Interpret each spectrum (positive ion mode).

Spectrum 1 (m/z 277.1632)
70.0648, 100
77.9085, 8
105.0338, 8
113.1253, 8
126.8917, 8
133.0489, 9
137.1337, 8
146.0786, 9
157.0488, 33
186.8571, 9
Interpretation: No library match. No confident formula. It comes off at 11.5 min. Energy setting: 35.

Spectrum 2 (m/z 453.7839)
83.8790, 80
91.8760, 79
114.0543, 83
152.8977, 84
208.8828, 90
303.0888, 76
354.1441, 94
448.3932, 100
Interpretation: Likely inorganic or metal-containing ion. This scan alone may not settle the call. Estimated probability 0.78. The spectrum may be mixed. It comes off at 11.4 min. Energy setting: 35.

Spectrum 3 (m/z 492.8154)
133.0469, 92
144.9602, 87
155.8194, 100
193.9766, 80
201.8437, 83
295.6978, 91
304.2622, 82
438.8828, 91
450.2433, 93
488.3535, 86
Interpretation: Likely inorganic or metal-containing ion. Estimated probability 0.65. The spectrum may be mixed. It comes off at 11.4 min. Energy setting: 35.

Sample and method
Species: Homo sapiens
Instrument: Obitrap ID-X Tribrid
Study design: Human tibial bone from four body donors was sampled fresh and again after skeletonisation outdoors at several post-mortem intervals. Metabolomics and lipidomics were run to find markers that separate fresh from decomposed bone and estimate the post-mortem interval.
Time: 834 days post-mortem
Material: tibial bone
Decomposition stage: Skeletonised
Method: HILIC, positive ESI, metabolomics
Clinical group: deceased body donor
Project: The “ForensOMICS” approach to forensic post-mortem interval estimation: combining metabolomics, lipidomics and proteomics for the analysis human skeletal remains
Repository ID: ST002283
